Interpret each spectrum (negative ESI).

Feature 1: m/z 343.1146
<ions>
  <ion Mz="59.014" abundance="206" ion="C2H3O2-"/>
  <ion Mz="109.029" abundance="217" ion="C6H5O2-"/>
  <ion Mz="125.024" abundance="202" ion="C6H5O3-"/>
  <ion Mz="135.046" abundance="481" ion="C8H7O2-"/>
  <ion Mz="138.056" abundance="624" ion="C7H8NO2-"/>
  <ion Mz="169.014" abundance="230" ion="C7H5O5- (C7H14N2O3 lost)"/>
  <ion Mz="179.035" abundance="302" ion="C9H7O4- (C5H12N2O4 lost)"/>
  <ion Mz="191.056" abundance="999" ion="C7H11O6- (C7H8N2O2 lost)"/>
  <ion Mz="255.102" abundance="747"/>
  <ion Mz="300.109" abundance="564" ion="C13H18NO7- (HNCO lost)"/>
</ions>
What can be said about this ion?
Tentative composition C14H19N2O8-. CE 27.5.

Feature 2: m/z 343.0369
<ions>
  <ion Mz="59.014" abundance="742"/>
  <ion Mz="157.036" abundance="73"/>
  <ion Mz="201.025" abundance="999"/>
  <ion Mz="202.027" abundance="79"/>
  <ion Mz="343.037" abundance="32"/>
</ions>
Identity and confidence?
Fragments with one fitting formula: 59.014 C2H3O2-. Tentative formulas, best first: C10H16ClN2O7S- (100% of fragment height). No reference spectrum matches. CE 27.5.

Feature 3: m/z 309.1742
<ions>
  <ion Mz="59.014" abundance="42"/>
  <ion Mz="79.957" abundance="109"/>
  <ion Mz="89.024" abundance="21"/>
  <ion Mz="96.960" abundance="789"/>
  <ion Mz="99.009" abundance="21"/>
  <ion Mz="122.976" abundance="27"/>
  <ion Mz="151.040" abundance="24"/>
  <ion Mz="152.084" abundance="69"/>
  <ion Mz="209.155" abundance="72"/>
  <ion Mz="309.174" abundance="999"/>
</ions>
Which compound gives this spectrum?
Tentative formulas, best first: C14H29O5S- (88% of fragment height). Top candidate: [M-H]- of C14H30O5S. If C14H29O5S-: main product ions: 209.155 C13H21O2-, 96.960 HO4S-, 59.014 C2H3O2-. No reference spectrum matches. CE 27.5.

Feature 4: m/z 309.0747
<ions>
  <ion Mz="59.014" abundance="196" ion="C2H3O2-"/>
  <ion Mz="71.014" abundance="155" ion="C3H3O2-"/>
  <ion Mz="85.029" abundance="90" ion="C4H5O2-"/>
  <ion Mz="87.009" abundance="74" ion="C3H3O3-"/>
  <ion Mz="89.024" abundance="100" ion="C3H5O3-"/>
  <ion Mz="115.004" abundance="450" ion="C4H3O4- (C8H15ClO3 lost)"/>
  <ion Mz="175.025" abundance="999" ion="C6H7O6- (C6H11ClO lost)"/>
  <ion Mz="191.056" abundance="61" ion="C7H11O6- (C5H7ClO lost)"/>
  <ion Mz="213.077" abundance="78" ion="C10H13O5- (C2H5ClO2 lost)"/>
  <ion Mz="273.098" abundance="107" ion="C12H17O7- (HCl lost)"/>
</ions>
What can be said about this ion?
Tentative composition C12H18ClO7-. CE 27.5.

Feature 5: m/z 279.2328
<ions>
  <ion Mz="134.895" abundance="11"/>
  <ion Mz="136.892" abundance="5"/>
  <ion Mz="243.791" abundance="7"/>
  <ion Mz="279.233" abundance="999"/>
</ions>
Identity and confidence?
The ion is C18H31O2-. CE 27.5.

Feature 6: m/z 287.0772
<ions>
  <ion Mz="69.035" abundance="27"/>
  <ion Mz="97.030" abundance="26"/>
  <ion Mz="123.009" abundance="43"/>
  <ion Mz="124.017" abundance="269" ion="C6H4O3-•"/>
  <ion Mz="125.024" abundance="999" ion="C6H5O3- (C6H10O5 lost)"/>
  <ion Mz="287.077" abundance="68" ion="precursor"/>
</ions>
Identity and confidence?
Tentatively 2-(2,4-dihydroxyphenoxy)-6-(hydroxymethyl)oxane-3,4,5-triol, OCC1OC(Oc2ccc(O)cc2O)C(O)C(O)C1O or a related isomer (C12H16O8, [M-H]-). Class: Organooxygen compounds. CE 27.5.
Ranked candidates for C12H16O8 [M-H]-: 0.34 2-(2,4-dihydroxyphenoxy)-6-(hydroxymethyl)oxane-3,4,5-triol, OCC1OC(Oc2ccc(O)cc2O)C(O)C(O)C1O | 0.34 2-(2,5-dihydroxyphenoxy)-6-(hydroxymethyl)oxane-3,4,5-triol, OCC1OC(Oc2cc(O)ccc2O)C(O)C(O)C1O | 0.32 other

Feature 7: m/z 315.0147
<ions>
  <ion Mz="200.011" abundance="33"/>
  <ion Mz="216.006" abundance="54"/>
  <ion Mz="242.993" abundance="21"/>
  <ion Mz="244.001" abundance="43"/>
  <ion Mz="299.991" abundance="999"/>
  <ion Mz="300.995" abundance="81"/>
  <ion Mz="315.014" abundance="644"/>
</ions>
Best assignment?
Tentatively 3-O-methylellagic acid, COc1c(O)cc2c(=O)oc3c(O)c(O)cc4c(=O)oc1c2c34 or a related isomer (C15H8O8, [M-H]-). CE 27.5.
Ranked candidates for C15H8O8 [M-H]-: 0.28 3-O-methylellagic acid, COc1c(O)cc2c(=O)oc3c(O)c(O)cc4c(=O)oc1c2c34 | 0.11 COc1cc2c(=O)oc3c(O)c(O)cc4c(=O)oc(c1O)c2c34 | 0.07 COc1c(O)cc2oc(=O)c3cc(O)c(O)c4oc(=O)c1c2c43 (in silico) | 0.54 other

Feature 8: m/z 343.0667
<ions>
  <ion Mz="85.029" abundance="63" ion="C4H5O2-"/>
  <ion Mz="93.035" abundance="21"/>
  <ion Mz="169.014" abundance="22"/>
  <ion Mz="191.056" abundance="999" ion="C7H11O6- (C7H4O4 lost)"/>
  <ion Mz="192.059" abundance="39"/>
  <ion Mz="343.067" abundance="53" ion="precursor"/>
</ions>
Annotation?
Likely Theogallin, O=C(OC1CC(O)(C(=O)O)CC(O)C1O)c1cc(O)c(O)c(O)c1 or a close isomer (C14H16O10, [M-H]-). Class: Organooxygen compounds. CE 27.5.
Ranked candidates for C14H16O10 [M-H]-: 0.16 O=C(OC1(C(=O)O)CC(O)C(O)C(O)C1)c1cc(O)c(O)c(O)c1 | 0.15 Theogallin, O=C(OC1CC(O)(C(=O)O)CC(O)C1O)c1cc(O)c(O)c(O)c1 | 0.69 other

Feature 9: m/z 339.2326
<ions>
  <ion Mz="163.113" abundance="999" ion="C11H15O- (*c1cc(C)cc(C(C)(C)C)c1O)"/>
  <ion Mz="164.116" abundance="52"/>
  <ion Mz="339.233" abundance="430" ion="precursor"/>
</ions>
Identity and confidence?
Likely 2,2`-Methylenebis(6-tert-butyl-p-cresol), Cc1cc(Cc2cc(C)cc(C(C)(C)C)c2O)c(O)c(C(C)(C)C)c1 (C23H32O2, [M-H]-). Class: Benzene and substituted derivatives. CE 27.5.
Ranked candidates for C23H32O2 [M-H]-: 0.88 2,2`-Methylenebis(6-tert-butyl-p-cresol), Cc1cc(Cc2cc(C)cc(C(C)(C)C)c2O)c(O)c(C(C)(C)C)c1 | 0.12 other

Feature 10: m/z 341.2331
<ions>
  <ion Mz="69.035" abundance="22" ion="C4H5O-"/>
  <ion Mz="84.022" abundance="63"/>
  <ion Mz="97.066" abundance="93" ion="C6H9O-"/>
  <ion Mz="171.103" abundance="238" ion="C9H15O3- (C10H18O2 lost)"/>
  <ion Mz="193.123" abundance="128" ion="C12H17O2- (C7H16O3 lost)"/>
  <ion Mz="211.134" abundance="23" ion="C12H19O3- (C7H14O2 lost)"/>
  <ion Mz="225.149" abundance="168" ion="C13H21O3- (C6H12O2 lost)"/>
  <ion Mz="243.160" abundance="55" ion="C13H23O4- (C6H10O lost)"/>
  <ion Mz="291.196" abundance="23" ion="C18H27O3- (CH6O2 lost)"/>
  <ion Mz="341.233" abundance="999" ion="precursor"/>
</ions>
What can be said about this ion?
A weak lead: FA 18:2;O3 methyl ester, C19H34O5, [M-H]-. CE 27.5.

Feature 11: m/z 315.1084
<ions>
  <ion Mz="123.045" abundance="712" ion="C7H7O2- (C7H12O6 lost)"/>
  <ion Mz="153.056" abundance="999" ion="C8H9O3- (C6H10O5 lost)"/>
  <ion Mz="154.059" abundance="39"/>
  <ion Mz="315.108" abundance="30" ion="precursor"/>
</ions>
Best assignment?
Tentatively Cimidahurinine, OCCc1ccc(O)c(OC2OC(CO)C(O)C(O)C2O)c1 or a related isomer (C14H20O8, [M-H]-). Class: Organooxygen compounds. CE 27.5.
Ranked candidates for C14H20O8 [M-H]-: 0.10 2-Hydroxy-4-(2-hydroxyethyl)phenyl-beta-D-glucopyranoside, OCCc1ccc(OC2OC(CO)C(O)C(O)C2O)c(O)c1 | 0.05 Cimidahurinine, OCCc1ccc(O)c(OC2OC(CO)C(O)C(O)C2O)c1 | 0.85 other

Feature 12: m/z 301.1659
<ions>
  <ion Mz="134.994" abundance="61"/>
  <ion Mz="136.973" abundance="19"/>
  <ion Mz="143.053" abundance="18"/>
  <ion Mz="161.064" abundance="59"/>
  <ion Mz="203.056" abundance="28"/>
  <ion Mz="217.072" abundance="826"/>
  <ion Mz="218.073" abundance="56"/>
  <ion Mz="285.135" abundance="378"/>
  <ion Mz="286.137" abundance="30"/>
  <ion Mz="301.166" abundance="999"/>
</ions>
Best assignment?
Tentative formulas, best first: C15H25O6- (62% of fragment height). Top candidate: [M-H]- of C15H26O6. If C15H25O6-: assigned ions: 285.135 C14H21O6-, 217.072 C9H13O6-, 134.994 C3H3O6-. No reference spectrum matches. CE 27.5.

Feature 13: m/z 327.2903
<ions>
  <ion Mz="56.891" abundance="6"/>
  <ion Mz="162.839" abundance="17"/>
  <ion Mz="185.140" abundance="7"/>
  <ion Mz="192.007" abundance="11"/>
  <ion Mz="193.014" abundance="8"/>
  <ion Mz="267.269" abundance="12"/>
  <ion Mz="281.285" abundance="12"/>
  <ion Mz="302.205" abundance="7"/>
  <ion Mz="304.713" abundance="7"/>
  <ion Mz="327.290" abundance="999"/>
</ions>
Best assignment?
The ion is C20H39O3-. CE 27.5.

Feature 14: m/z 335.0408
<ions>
  <ion Mz="124.017" abundance="125" ion="C6H4O3-•"/>
  <ion Mz="140.011" abundance="20"/>
  <ion Mz="168.006" abundance="61"/>
  <ion Mz="183.030" abundance="999" ion="C8H7O5- (C7H4O4 lost)"/>
  <ion Mz="184.033" abundance="43"/>
</ions>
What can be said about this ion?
Tentatively COC(=O)c1cc(O)c(O)c(OC(=O)c2cc(O)c(O)c(O)c2)c1 or a related isomer (C15H12O9, [M-H]-). Class: Depsides and depsidones. CE 27.5.
Ranked candidates for C15H12O9 [M-H]-: 0.23 COC(=O)c1cc(O)c(O)c(OC(=O)c2cc(O)c(O)c(O)c2)c1 | 0.07 COC(=O)c1cc(O)c(OC(=O)c2cc(O)c(O)c(O)c2)c(O)c1 (in silico) | 0.70 other

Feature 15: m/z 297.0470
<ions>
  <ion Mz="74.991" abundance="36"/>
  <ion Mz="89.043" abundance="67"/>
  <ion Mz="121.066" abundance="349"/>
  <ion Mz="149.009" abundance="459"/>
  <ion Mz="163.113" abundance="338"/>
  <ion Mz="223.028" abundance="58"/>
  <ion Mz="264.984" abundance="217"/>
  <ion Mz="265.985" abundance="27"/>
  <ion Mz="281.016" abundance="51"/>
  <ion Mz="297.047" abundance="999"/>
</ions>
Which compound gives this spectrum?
No confident formula. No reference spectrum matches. CE 27.5.

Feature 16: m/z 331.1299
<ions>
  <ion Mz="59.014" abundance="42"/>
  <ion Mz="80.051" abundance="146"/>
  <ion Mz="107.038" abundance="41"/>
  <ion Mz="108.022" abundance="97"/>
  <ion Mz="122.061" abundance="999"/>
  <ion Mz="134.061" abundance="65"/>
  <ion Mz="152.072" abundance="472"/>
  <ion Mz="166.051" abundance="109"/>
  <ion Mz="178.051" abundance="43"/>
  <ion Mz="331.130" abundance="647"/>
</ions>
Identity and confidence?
Tentative formulas, best first: C17H19N2O5- (89% of fragment height). If C17H19N2O5-: peaks explained: 178.051 C9H8NO3-, 166.051 C8H8NO3-, 152.072 C8H10NO2-, 134.061 C8H8NO-, 122.061 C7H8NO-, 80.051 C5H6N-, 59.014 C2H3O2-. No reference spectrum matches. CE 27.5.

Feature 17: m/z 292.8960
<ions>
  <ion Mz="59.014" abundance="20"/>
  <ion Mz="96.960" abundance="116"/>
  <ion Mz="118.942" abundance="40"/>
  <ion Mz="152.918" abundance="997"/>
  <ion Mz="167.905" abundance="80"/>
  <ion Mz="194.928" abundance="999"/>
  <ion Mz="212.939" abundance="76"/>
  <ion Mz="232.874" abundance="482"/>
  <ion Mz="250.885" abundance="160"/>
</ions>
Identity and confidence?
Likely inorganic or metal-containing ion. CE 27.5.

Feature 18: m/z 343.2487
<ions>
  <ion Mz="69.882" abundance="27"/>
  <ion Mz="99.082" abundance="43" ion="C6H11O-"/>
  <ion Mz="121.102" abundance="60" ion="C9H13-"/>
  <ion Mz="171.103" abundance="450" ion="C9H15O3- (C10H20O2 lost)"/>
  <ion Mz="191.056" abundance="35"/>
  <ion Mz="193.124" abundance="76"/>
  <ion Mz="225.149" abundance="99" ion="C13H21O3- (C6H14O2 lost)"/>
  <ion Mz="243.159" abundance="27" ion="C13H23O4- (C6H12O lost)"/>
  <ion Mz="289.181" abundance="71"/>
  <ion Mz="343.249" abundance="999" ion="precursor"/>
</ions>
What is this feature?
Likely formula C19H36O5 ([M-H]-, ion C19H35O5-). Class: Fatty Acyls. CE 27.5.
Ranked candidates for C19H36O5 [M-H]-: 0.30 9,13-dihydroxy-10-methoxyoctadec-11-enoic acid, CCCCCC(O)C=CC(OC)C(O)CCCCCCCC(=O)O | 0.06 9,12-dihydroxy-13-methoxyoctadec-10-enoic acid, CCCCCC(OC)C(O)C=CC(O)CCCCCCCC(=O)O | 0.05 9,13-dihydroxy-12-methoxyoctadec-10-enoic acid, CCCCCC(O)C(C=CC(O)CCCCCCCC(=O)O)OC | 0.59 other

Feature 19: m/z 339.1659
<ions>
  <ion Mz="59.014" abundance="999" ion="C2H3O2-"/>
  <ion Mz="71.014" abundance="37"/>
  <ion Mz="101.024" abundance="31"/>
  <ion Mz="159.056" abundance="71"/>
  <ion Mz="173.072" abundance="68"/>
  <ion Mz="177.019" abundance="143" ion="C9H5O4- (C5H22O5 lost)"/>
  <ion Mz="177.067" abundance="39"/>
  <ion Mz="205.062" abundance="137"/>
  <ion Mz="219.078" abundance="86"/>
  <ion Mz="279.144" abundance="89" ion="C12H23O7- (C2H4O2 lost)"/>
</ions>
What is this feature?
Likely formula C12H24O7 ([M+CH3COO]-, ion C14H27O9-). CE 27.5.

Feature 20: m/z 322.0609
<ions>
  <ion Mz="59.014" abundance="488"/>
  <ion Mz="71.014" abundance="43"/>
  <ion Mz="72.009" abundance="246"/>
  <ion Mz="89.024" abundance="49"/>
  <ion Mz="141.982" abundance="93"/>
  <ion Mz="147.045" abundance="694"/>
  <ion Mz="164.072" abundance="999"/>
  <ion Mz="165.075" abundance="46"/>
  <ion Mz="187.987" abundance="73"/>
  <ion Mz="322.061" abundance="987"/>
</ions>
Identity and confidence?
Fragments with one fitting formula: 72.009 C2H2NO2-, 59.014 C2H3O2-. Tentative formulas, best first: C11H16NO8S- (88% of fragment height). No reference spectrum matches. CE 27.5.

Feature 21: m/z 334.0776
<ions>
  <ion Mz="59.014" abundance="242" ion="C2H3O2-"/>
  <ion Mz="61.988" abundance="999"/>
  <ion Mz="71.014" abundance="144" ion="C3H3O2-"/>
  <ion Mz="108.022" abundance="445" ion="C6H4O2-•"/>
  <ion Mz="109.024" abundance="307"/>
  <ion Mz="110.026" abundance="120"/>
  <ion Mz="112.041" abundance="79" ion="C5H6NO2-"/>
  <ion Mz="161.045" abundance="77" ion="C6H9O5- (C6H7NO5 lost)"/>
  <ion Mz="163.050" abundance="75"/>
  <ion Mz="274.089" abundance="104"/>
</ions>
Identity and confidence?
Tentative composition C12H16NO10-. CE 27.5.

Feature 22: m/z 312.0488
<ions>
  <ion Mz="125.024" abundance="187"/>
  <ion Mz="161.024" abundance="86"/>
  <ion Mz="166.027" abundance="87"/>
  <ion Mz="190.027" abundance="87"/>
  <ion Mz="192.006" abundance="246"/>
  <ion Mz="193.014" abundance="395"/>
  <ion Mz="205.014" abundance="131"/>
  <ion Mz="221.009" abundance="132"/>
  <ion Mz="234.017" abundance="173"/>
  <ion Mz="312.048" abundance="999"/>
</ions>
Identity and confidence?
Tentative formulas, best first: C9H15NO9P- (100% of fragment height). Top candidate: [M-H]- of C9H16NO9P. If C9H15NO9P-: fragments: 234.017 C7H9NO6P-, 192.006 C5H7NO5P-, 190.027 C6H9NO4P-, 166.027 C4H9NO4P-, 161.024 C9H5O3-, 125.024 C6H5O3-. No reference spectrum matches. CE 27.5.

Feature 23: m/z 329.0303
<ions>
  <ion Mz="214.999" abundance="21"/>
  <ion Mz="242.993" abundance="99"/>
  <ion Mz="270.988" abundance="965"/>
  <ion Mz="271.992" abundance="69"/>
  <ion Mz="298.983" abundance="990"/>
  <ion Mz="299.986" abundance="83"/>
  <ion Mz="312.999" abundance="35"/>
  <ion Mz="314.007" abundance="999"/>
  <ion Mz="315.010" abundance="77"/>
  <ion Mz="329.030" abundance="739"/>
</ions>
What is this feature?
Tentatively 3,4'-Di-O-methylellagic acid, COc1cc2c(=O)oc3c(OC)c(O)cc4c(=O)oc(c1O)c2c34 or a related isomer (C16H10O8, [M-H]-). CE 27.5.
Ranked candidates for C16H10O8 [M-H]-: 0.08 COc1c(O)cc2c(=O)oc3c(OC)c(O)cc4c(=O)oc1c2c34 | 0.07 3,4'-Di-O-methylellagic acid, COc1cc2c(=O)oc3c(OC)c(O)cc4c(=O)oc(c1O)c2c34 | 0.06 2,3-Di-O-methylellagic acid, COc1cc2c(=O)oc3c(O)c(O)cc4c(=O)oc(c1OC)c2c34 | 0.03 4,4'-Di-O-methylellagic acid, COc1cc2c(=O)oc3c(O)c(OC)cc4c(=O)oc(c1O)c2c34 | 0.76 other

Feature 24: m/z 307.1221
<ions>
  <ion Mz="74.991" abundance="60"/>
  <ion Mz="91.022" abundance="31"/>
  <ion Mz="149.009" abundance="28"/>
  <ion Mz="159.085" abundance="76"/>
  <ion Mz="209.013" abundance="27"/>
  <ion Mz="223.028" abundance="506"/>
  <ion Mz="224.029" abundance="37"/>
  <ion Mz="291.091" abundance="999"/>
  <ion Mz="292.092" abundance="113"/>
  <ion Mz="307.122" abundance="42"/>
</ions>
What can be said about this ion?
Tentative formulas, best first: C13H23O6S- (83% of fragment height); C16H20ClN2O2- (52% of fragment height). Top candidate: [M-H]- of C13H24O6S. If C13H23O6S-: main product ions: 291.091 C12H19O6S-, 223.028 C7H11O6S-, 159.085 C8H15OS-, 74.991 C2H3OS-. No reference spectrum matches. CE 27.5.

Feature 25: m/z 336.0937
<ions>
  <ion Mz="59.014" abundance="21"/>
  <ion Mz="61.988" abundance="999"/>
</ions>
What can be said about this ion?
Tentative composition C12H18NO10-. CE 27.5.

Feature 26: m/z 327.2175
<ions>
  <ion Mz="59.014" abundance="37" ion="C2H3O2-"/>
  <ion Mz="111.082" abundance="65" ion="C7H11O-"/>
  <ion Mz="169.123" abundance="56" ion="C10H17O2- (C8H14O3 lost)"/>
  <ion Mz="181.123" abundance="20" ion="C11H17O2- (C7H14O3 lost)"/>
  <ion Mz="197.118" abundance="399" ion="C11H17O3- (C7H14O2 lost)"/>
  <ion Mz="199.134" abundance="72" ion="C11H19O3- (C7H12O2 lost)"/>
  <ion Mz="211.134" abundance="48" ion="C12H19O3- (C6H12O2 lost)"/>
  <ion Mz="239.165" abundance="56" ion="C14H23O3- (C4H8O2 lost)"/>
  <ion Mz="291.196" abundance="34" ion="C18H27O3- (2 H2O lost)"/>
  <ion Mz="327.217" abundance="999" ion="precursor"/>
</ions>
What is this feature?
Likely formula C18H32O5 ([M-H]-, ion C18H31O5-). Class: Fatty Acyls. CE 27.5.

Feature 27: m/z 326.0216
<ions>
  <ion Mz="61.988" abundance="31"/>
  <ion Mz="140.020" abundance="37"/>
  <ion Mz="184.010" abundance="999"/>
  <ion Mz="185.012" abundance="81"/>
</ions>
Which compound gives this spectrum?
Tentative formulas, best first: C13H7F3N3O2S- (84% of fragment height). Top candidate: [M-H]- of C13H8F3N3O2S. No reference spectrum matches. CE 27.5.

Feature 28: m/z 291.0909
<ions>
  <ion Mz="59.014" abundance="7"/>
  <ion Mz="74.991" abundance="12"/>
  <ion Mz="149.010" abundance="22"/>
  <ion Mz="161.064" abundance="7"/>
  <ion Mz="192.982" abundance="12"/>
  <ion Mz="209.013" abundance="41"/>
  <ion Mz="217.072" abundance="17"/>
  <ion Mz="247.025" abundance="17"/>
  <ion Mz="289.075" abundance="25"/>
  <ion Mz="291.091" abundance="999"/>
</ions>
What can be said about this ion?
Tentative formulas, best first: C12H19O6S- (80% of fragment height). Top candidate: [M-H]- of C12H20O6S. If C12H19O6S-: fragment formulas: 217.072 C9H13O6-, 209.013 C6H9O6S-, 192.982 C5H5O6S-, 161.064 C7H13O2S-, 149.010 C4H5O6-, 74.991 C2H3OS-, 59.014 C2H3O2-. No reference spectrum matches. CE 27.5.

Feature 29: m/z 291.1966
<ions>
  <ion Mz="57.034" abundance="13" ion="C3H5O-"/>
  <ion Mz="59.014" abundance="28" ion="C2H3O2-"/>
  <ion Mz="111.082" abundance="130" ion="C7H11O- (C11H16O2 lost)"/>
  <ion Mz="167.108" abundance="25" ion="C10H15O2- (C8H12O lost)"/>
  <ion Mz="177.129" abundance="25" ion="C12H17O- (C6H10O2 lost)"/>
  <ion Mz="179.107" abundance="14" ion="C11H15O2- (C7H12O lost)"/>
  <ion Mz="195.139" abundance="90" ion="C12H19O2- (C6H8O lost)"/>
  <ion Mz="247.207" abundance="26" ion="C17H27O- (CO2 lost)"/>
  <ion Mz="273.186" abundance="14" ion="C18H25O2- (H2O lost)"/>
  <ion Mz="291.197" abundance="999" ion="precursor"/>
</ions>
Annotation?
Likely formula C18H28O3 ([M-H]-, ion C18H27O3-). Class: Fatty Acyls. CE 27.5.

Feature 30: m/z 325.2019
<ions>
  <ion Mz="59.014" abundance="97" ion="C2H3O2-"/>
  <ion Mz="71.050" abundance="71" ion="C4H7O-"/>
  <ion Mz="83.050" abundance="79" ion="C5H7O-"/>
  <ion Mz="97.030" abundance="63" ion="C5H5O2-"/>
  <ion Mz="109.066" abundance="368" ion="C7H9O-"/>
  <ion Mz="169.124" abundance="102" ion="C10H17O2- (C8H12O3 lost)"/>
  <ion Mz="197.118" abundance="720" ion="C11H17O3- (C7H12O2 lost)"/>
  <ion Mz="211.134" abundance="393" ion="C12H19O3- (C6H10O2 lost)"/>
  <ion Mz="235.133" abundance="61" ion="C14H19O3- (C4H10O2 lost)"/>
  <ion Mz="325.202" abundance="999" ion="precursor"/>
</ions>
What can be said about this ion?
A weak lead: FA 18:3;O3, C18H30O5, [M-H]-. CE 27.5.

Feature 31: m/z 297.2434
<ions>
  <ion Mz="59.014" abundance="18" ion="C2H3O2-"/>
  <ion Mz="174.901" abundance="9"/>
  <ion Mz="183.012" abundance="47"/>
  <ion Mz="185.118" abundance="403" ion="C10H17O3- (C8H16 lost)"/>
  <ion Mz="186.121" abundance="21"/>
  <ion Mz="215.960" abundance="20"/>
  <ion Mz="279.233" abundance="28" ion="C18H31O2- (H2O lost)"/>
  <ion Mz="297.243" abundance="999" ion="precursor"/>
</ions>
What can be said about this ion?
A weak lead: FA 18:1;O, C18H34O3, [M-H]-. CE 27.5.

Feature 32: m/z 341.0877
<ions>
  <ion Mz="59.014" abundance="24"/>
  <ion Mz="107.050" abundance="28"/>
  <ion Mz="134.038" abundance="22"/>
  <ion Mz="135.045" abundance="999" ion="C8H7O2-"/>
  <ion Mz="136.049" abundance="44"/>
  <ion Mz="179.035" abundance="192" ion="C9H7O4- (C6H10O5 lost)"/>
  <ion Mz="341.087" abundance="64" ion="precursor"/>
</ions>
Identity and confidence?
Likely Caffeic acid 3-glucoside, O=C(O)C=Cc1ccc(O)c(OC2OC(CO)C(O)C(O)C2O)c1 or a close isomer (C15H18O9, [M-H]-). Class: Organooxygen compounds. CE 27.5.
Ranked candidates for C15H18O9 [M-H]-: 0.10 Glucocaffeic acid, O=C(O)C=Cc1ccc(OC2OC(CO)C(O)C(O)C2O)c(O)c1 | 0.10 Caffeic acid hexoside, O=C(C=Cc1ccc(O)c(O)c1)OC1OC(CO)C(O)C(O)C1O | 0.06 Caffeic acid 3-glucoside, O=C(O)C=Cc1ccc(O)c(OC2OC(CO)C(O)C(O)C2O)c1 | 0.74 other

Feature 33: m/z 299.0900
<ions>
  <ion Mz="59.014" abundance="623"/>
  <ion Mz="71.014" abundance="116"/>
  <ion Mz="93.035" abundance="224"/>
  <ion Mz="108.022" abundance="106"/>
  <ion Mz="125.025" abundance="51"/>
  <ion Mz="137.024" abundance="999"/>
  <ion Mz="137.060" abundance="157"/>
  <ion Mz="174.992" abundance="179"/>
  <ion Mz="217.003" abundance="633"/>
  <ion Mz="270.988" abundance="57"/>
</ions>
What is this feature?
Fragments with one fitting formula: 125.025 C6H5O3-, 93.035 C6H5O-, 71.014 C3H3O2-, 59.014 C2H3O2-. No confident formula. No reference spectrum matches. CE 27.5.

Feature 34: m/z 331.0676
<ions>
  <ion Mz="59.014" abundance="241" ion="C2H3O2-"/>
  <ion Mz="71.014" abundance="107" ion="C3H3O2-"/>
  <ion Mz="101.024" abundance="76" ion="C4H5O3-"/>
  <ion Mz="108.022" abundance="999" ion="C6H4O2-•"/>
  <ion Mz="109.030" abundance="189" ion="C6H5O2-"/>
  <ion Mz="125.024" abundance="59" ion="C6H5O3-"/>
  <ion Mz="161.046" abundance="228" ion="C6H9O5- (C7H6O5 lost)"/>
  <ion Mz="169.014" abundance="88" ion="C7H5O5- (C6H10O5 lost)"/>
  <ion Mz="271.081" abundance="78"/>
  <ion Mz="331.067" abundance="54" ion="precursor"/>
</ions>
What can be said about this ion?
Tentative composition C13H15O10-. CE 27.5.

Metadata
Organism listed for the study: Bergenia purpurascens
Mass spectrometer: Q Exactive
Dataset: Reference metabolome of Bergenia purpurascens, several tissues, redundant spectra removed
